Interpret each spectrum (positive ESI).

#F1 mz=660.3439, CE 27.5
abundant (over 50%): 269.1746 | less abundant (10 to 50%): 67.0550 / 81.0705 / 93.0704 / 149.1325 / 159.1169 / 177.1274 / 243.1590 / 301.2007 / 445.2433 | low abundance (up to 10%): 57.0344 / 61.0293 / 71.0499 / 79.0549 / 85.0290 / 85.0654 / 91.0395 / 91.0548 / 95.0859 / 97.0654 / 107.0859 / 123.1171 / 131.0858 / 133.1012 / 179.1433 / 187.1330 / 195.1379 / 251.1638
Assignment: By mass alone: 159.1169 C12H15+, 149.1325 C11H17+, 133.1012 C10H13+, 131.0858 C10H11+, 123.1171 C9H15+, 107.0859 C8H11+, 95.0859 C7H11+, 93.0704 C7H9+, 91.0548 C7H7+, 91.0395 C3H7O3+, 85.0290 C4H5O2+.

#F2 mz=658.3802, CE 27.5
abundant (over 50%): 267.1588 [C15H23O4+] / 269.1747 [C15H25O4+] / 461.2895 [C27H41O6+ (C6H15NO6 lost)] | less abundant (10 to 50%): 57.0344 [C3H5O+] / 67.0550 [C5H7+] / 69.0707 [C5H9+] / 79.0549 [C6H7+] / 81.0342 [C5H5O+] / 81.0705 [C6H9+] / 83.0862 [C6H11+] / 91.0548 [C7H7+] / 93.0704 [C7H9+] / 95.0497 [C6H7O+] / 95.0860 [C7H11+] / 107.0859 [C8H11+] / 121.1015 [C9H13+] / 149.0234 [C8H5O3+] / 149.1325 [C11H17+] / 193.0496 [C10H9O4+] / 193.1222 [C12H17O2+] / 256.2633 [C16H34NO+] | low abundance (up to 10%): 55.0551 [C4H7+] / 105.0702 [C8H9+] / 119.0860 [C9H11+] / 131.0854 [C10H11+] / 175.1120 [C12H15O+] / 299.2579 [C18H35O3+] / 429.1168
Assignment: Tentatively the lipid MGDG 24:5;O2 (C33H52O12, [M+NH4]+).

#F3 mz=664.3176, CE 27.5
abundant (over 50%): 133.1013 [C10H13+] | less abundant (10 to 50%): 69.0343 [C4H5O+] / 81.0342 [C5H5O+] / 85.0291 [C4H5O2+] / 87.0083 [C3H3O3+] / 97.0289 [C5H5O2+] / 105.0187 [C3H5O4+] / 105.0703 [C8H9+] / 109.0288 [C6H5O2+] / 127.0391 [C6H7O3+] | low abundance (up to 10%): 55.0187 / 91.0548 [C7H7+] / 93.0705 / 99.0446 [C5H7O2+] / 107.0859 / 117.0703 / 131.0855 / 134.1046 / 145.0497 [C6H9O4+] / 145.1012 / 159.0286 / 159.1171 / 201.1640 [C15H21+] / 213.0394 / 219.1746 [C15H23O+] / 231.0498 [C9H11O7+] / 249.0606 / 273.0608 [C11H13O8+]
Assignment: C30H50NO15+; most likely C30H46O15 as [M+NH4]+. No structure assigned.

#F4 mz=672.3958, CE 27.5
abundant (over 50%): 475.3056 [C28H43O6+ (C6H15NO6 lost)] | less abundant (10 to 50%): 67.0551 [C5H7+] / 79.0549 [C6H7+] / 81.0706 [C6H9+] / 91.0548 [C7H7+] / 93.0705 [C7H9+] / 105.0703 [C8H9+] / 107.0859 [C8H11+] / 147.1169 [C11H15+] / 207.1379 [C13H19O2+] / 269.1747 [C15H25O4+] / 281.1747 [C16H25O4+] | low abundance (up to 10%): 55.0551 [C4H7+] / 57.0345 / 69.0707 [C5H9+] / 83.0501 [C5H7O+] / 83.0862 [C6H11+] / 95.0496 [C6H7O+] / 95.0862 [C7H11+] / 97.0655 [C6H9O+] / 117.0704 [C9H9+] / 119.0862 [C9H11+] / 121.1018 [C9H13+] / 129.0703 [C10H9+] / 133.1013 / 149.1325 [C11H17+] / 171.1168 [C13H15+] / 476.3098
Assignment: C34H58NO12+; most likely C34H54O12 as [M+NH4]+. No structure assigned.

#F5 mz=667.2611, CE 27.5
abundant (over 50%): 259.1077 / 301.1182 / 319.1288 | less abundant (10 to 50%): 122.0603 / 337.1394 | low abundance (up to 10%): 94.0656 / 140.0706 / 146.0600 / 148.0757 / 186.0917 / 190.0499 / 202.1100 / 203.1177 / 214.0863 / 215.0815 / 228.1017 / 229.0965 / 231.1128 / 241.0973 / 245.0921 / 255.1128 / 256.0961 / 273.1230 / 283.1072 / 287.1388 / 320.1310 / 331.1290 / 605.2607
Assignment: Tentative formulas, best first: C33H39N4O11+ (100% of fragment height). By mass alone: 140.0706 C7H10NO2+, 122.0603 C7H8NO+.

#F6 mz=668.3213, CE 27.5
abundant (over 50%): 130.0500 [C5H8NO3+] / 177.0330 / 539.2786 [C27H43N2O7S+ (C5H7NO3 lost)] | less abundant (10 to 50%): 55.0187 [C3H3O+] / 74.0067 [C2H4NS+] / 84.0451 [C4H6NO+] / 85.0403 [C3H5N2O+] / 92.0170 [C2H6NOS+] / 112.0397 [C5H6NO2+] / 113.0351 [C4H5N2O2+] / 131.0452 [C4H7N2O3+] / 153.0549 [C8H9O3+] / 157.0321 [C7H9O2S+] / 177.0912 [C11H13O2+] / 179.0161 [C9H7O2S+] / 185.0252 / 193.0862 [C11H13O3+] / 231.0437 / 301.2164 [C20H29O2+] / 333.1890 [C20H29O2S+] / 393.2082 [C20H31N3O3S+•] / 436.2509 [C24H38NO4S+] / 593.2910 [C30H45N2O8S+ (C2H5NO2 lost)] / 668.3304 | low abundance (up to 10%): 76.0400 [C2H6NO2+] / 83.0609 [C4H7N2+] / 209.0633 [C11H13O2S+] / 351.1979
Assignment: Best ion formula, uncertain: C32H50N3O10S+. Likely class: Carboxylic acids and derivatives.

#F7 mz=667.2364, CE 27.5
abundant (over 50%): 667.2356 [C33H40NaO13+ (precursor)] | low abundance (up to 10%): 127.0393 [C6H7O3+] / 134.0618 / 205.0489 [C11H9O4+] / 249.0741 [C11H14NaO5+] / 347.0951 [C12H20NaO10+] / 407.4869 / 425.1212 [C21H22NaO8+] / 439.1438 / 440.1443 [C22H25NaO8+•]
Assignment: [M+Na]+ of C33H40O13; a weak lead is COc1cc(C2OCC3C(c4cc(OC)c(OC(CO)C(O)c5ccc(OC)c(O)c5OC)c(OC)c4)OCC23)cc(OC)c1O or something close to it. Likely class: Furanoid lignans.
Possible structures for C33H40O13 [M+Na]+ (probability): COc1cc(C2OCC3C(c4cc(OC)c(OC(CO)C(O)c5ccc(OC)c(O)c5OC)c(OC)c4)OCC23)cc(OC)c1O: 0.16 | COc1cc(C(O)C(CO)Oc2c(OC)cc(C3OCC4C(c5cc(OC)c(O)c(OC)c5)OCC34)cc2OC)cc(OC)c1O: 0.11 | something else: 0.73

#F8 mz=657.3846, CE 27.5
abundant (over 50%): 477.3212 [C28H45O6+ (C6H12O6 lost)] | less abundant (10 to 50%): 69.0707 [C5H9+] / 81.0705 [C6H9+] / 85.0290 [C4H5O2+] / 195.0652 [C10H11O4+] / 223.0965 [C12H15O4+] / 237.1118 [C13H17O4+] / 459.3107 [C28H43O5+ (C6H14O7 lost)] / 495.3318 [C28H47O7+ (C6H10O5 lost)] / 657.3862 [C34H57O12+ (precursor)] | low abundance (up to 10%): 55.0551 [C4H7+] / 67.0551 [C5H7+] / 69.0343 [C4H5O+] / 81.0342 [C5H5O+] / 91.0548 [C7H7+] / 93.0704 [C7H9+] / 95.0860 [C7H11+] / 97.0289 [C5H5O2+] / 99.0082 [C4H3O3+] / 105.0186 [C3H5O4+] / 107.0860 [C8H11+] / 109.0287 [C6H5O2+] / 109.1015 [C8H13+] / 127.0390 [C6H7O3+] / 181.0494 [C9H9O4+] / 209.0807 [C11H13O4+] / 249.1122 [C14H17O4+] / 251.1281 [C14H19O4+]
Assignment: Best ion formula, uncertain: C34H57O12+.

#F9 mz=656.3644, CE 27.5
abundant (over 50%): 459.2740 [C27H39O6+ (C6H15NO6 lost)] | less abundant (10 to 50%): 55.0551 [C4H7+] / 67.0551 [C5H7+] / 79.0549 [C6H7+] / 81.0706 [C6H9+] / 91.0548 [C7H7+] / 97.1017 [C7H13+] / 105.0703 [C8H9+] / 107.0860 [C8H11+] / 125.0963 [C8H13O+] / 131.0858 [C10H11+] / 477.2849 [C27H41O7+ (C6H13NO5 lost)] | low abundance (up to 10%): 61.0293 [C2H5O2+] / 69.0706 [C5H9+] / 83.0862 [C6H11+] / 85.0293 [C4H5O2+] / 93.0705 [C7H9+] / 95.0861 [C7H11+] / 109.1015 [C8H13+] / 117.0702 [C9H9+] / 119.0857 [C9H11+] / 129.0700 [C10H9+] / 189.1123 [C9H17O4+] / 215.1423 [C15H19O+] / 367.2272 / 385.2374 [C24H33O4+] / 441.2628 / 460.2778
Assignment: C33H54NO12+; most likely C33H50O12 as [M+NH4]+. No structure assigned.

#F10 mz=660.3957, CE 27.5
abundant (over 50%): 269.1748 [C15H25O4+] / 463.3055 [C27H43O6+ (C6H15NO6 lost)] | less abundant (10 to 50%): 67.0551 [C5H7+] / 69.0707 [C5H9+] / 79.0550 [C6H7+] / 81.0706 [C6H9+] / 93.0705 [C7H9+] / 95.0860 [C7H11+] / 107.0860 [C8H11+] / 121.1014 [C9H13+] / 149.1325 [C11H17+] | low abundance (up to 10%): 55.0552 [C4H7+] / 57.0344 [C3H5O+] / 83.0499 [C5H7O+] / 83.0863 [C6H11+] / 85.0655 / 91.0548 [C7H7+] / 95.0498 / 97.0653 [C6H9O+] / 111.0809 [C7H11O+] / 117.0702 [C9H9+] / 131.0855 [C10H11+] / 133.1013 / 135.1169 [C10H15+] / 159.1168 [C12H15+] / 177.1273 [C12H17O+] / 195.1384 [C12H19O2+] / 464.3090
Assignment: C33H58NO12+; most likely C33H54O12 as [M+NH4]+. No structure assigned.

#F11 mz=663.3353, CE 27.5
abundant (over 50%): 663.3341 [C33H52NaO12+ (precursor)] | low abundance (up to 10%): 55.0553 / 57.0345 [C3H5O+] / 61.0293 [C2H5O2+] / 67.0550 [C5H7+] / 69.0342 [C4H5O+] / 73.0292 [C3H5O2+] / 79.0552 [C6H7+] / 81.0342 [C5H5O+] / 81.0705 [C6H9+] / 83.0862 [C6H11+] / 85.0291 [C4H5O2+] / 91.0395 [C3H7O3+] / 91.0546 [C7H7+] / 93.0704 [C7H9+] / 95.0496 [C6H7O+] / 95.0862 [C7H11+] / 97.0289 [C5H5O2+] / 101.0236 [C4H5O3+] / 107.0866 [C8H11+] / 121.1018 [C9H13+] / 127.0397 [C6H7O3+] / 149.1332 [C11H17+] / 193.1222 [C12H17O2+] / 235.1324 [C14H19O3+] / 243.0842 [C9H16NaO6+] / 451.1937 [C21H32NaO9+] / 453.2093 [C21H34NaO9+]
Assignment: C33H52NaO12+; most likely C33H52O12 as [M+Na]+. No structure assigned.

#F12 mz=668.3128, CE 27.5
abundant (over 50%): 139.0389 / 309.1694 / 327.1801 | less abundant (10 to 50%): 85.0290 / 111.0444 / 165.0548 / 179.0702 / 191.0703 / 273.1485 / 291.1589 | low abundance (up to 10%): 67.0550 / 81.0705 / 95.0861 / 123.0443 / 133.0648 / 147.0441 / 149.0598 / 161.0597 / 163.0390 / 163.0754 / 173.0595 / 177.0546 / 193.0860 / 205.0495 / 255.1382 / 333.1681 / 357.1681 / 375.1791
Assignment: By mass alone: 139.0389 C7H7O3+, 123.0443 C7H7O2+, 111.0444 C6H7O2+, 85.0290 C4H5O2+.

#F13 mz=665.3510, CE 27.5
abundant (over 50%): 665.3503 [C33H54NaO12+ (precursor)] | less abundant (10 to 50%): 453.2100 [C21H34NaO9+] | low abundance (up to 10%): 57.0344 [C3H5O+] / 61.0293 [C2H5O2+] / 67.0550 [C5H7+] / 69.0342 [C4H5O+] / 69.0709 [C5H9+] / 71.1041 / 73.0292 [C3H5O2+] / 79.0550 [C6H7+] / 81.0342 [C5H5O+] / 81.0705 [C6H9+] / 83.0860 [C6H11+] / 85.0292 [C4H5O2+] / 91.0395 [C3H7O3+] / 91.0548 [C7H7+] / 93.0704 [C7H9+] / 95.0860 [C7H11+] / 97.0290 [C5H5O2+] / 97.0655 [C6H9O+] / 101.0241 [C4H5O3+] / 107.0859 [C8H11+] / 121.1020 [C9H13+] / 131.0857 [C10H11+] / 149.1325 [C11H17+] / 159.1173 [C12H15+] / 235.1311 [C12H20NaO3+] / 243.0839 [C9H16NaO6+]
Assignment: C33H54NaO12+; most likely C33H54O12 as [M+Na]+. No structure assigned.

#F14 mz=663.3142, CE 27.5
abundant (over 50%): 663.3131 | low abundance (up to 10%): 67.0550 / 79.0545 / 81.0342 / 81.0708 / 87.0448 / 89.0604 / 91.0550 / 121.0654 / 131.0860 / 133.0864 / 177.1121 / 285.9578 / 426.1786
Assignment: By mass alone: 133.0864 C6H13O3+, 131.0860 C10H11+, 121.0654 C8H9O+, 79.0545 C6H7+. Commonly read as 133.0864 (polyethylene glycol unit), though other structures fit.

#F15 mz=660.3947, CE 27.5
abundant (over 50%): 463.3053 [C27H43O6+ (C6H15NO6 lost)] | less abundant (10 to 50%): 67.0550 [C5H7+] / 79.0548 [C6H7+] / 81.0705 [C6H9+] / 91.0549 [C7H7+] / 93.0704 [C7H9+] / 95.0863 [C7H11+] / 107.0862 [C8H11+] / 149.1326 [C11H17+] / 269.1748 [C15H25O4+] / 445.2958 | low abundance (up to 10%): 55.0550 [C4H7+] / 57.0344 [C3H5O+] / 69.0706 [C5H9+] / 83.0497 / 83.0861 [C6H11+] / 85.0290 / 95.0496 / 97.0655 / 105.0707 [C8H9+] / 117.0703 [C9H9+] / 121.1016 [C9H13+] / 131.0859 [C10H11+] / 133.1013 [C10H13+] / 135.1165 [C10H15+] / 159.1169 [C12H15+] / 195.1379 [C12H19O2+] / 464.3072
Assignment: C33H58NO12+; most likely C33H54O12 as [M+NH4]+. No structure assigned.

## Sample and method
Study organism: Ardisia japonica
Acquired on: Q Exactive
Title: Reference metabolome of Ardisia japonica, several tissues, redundant spectra removed
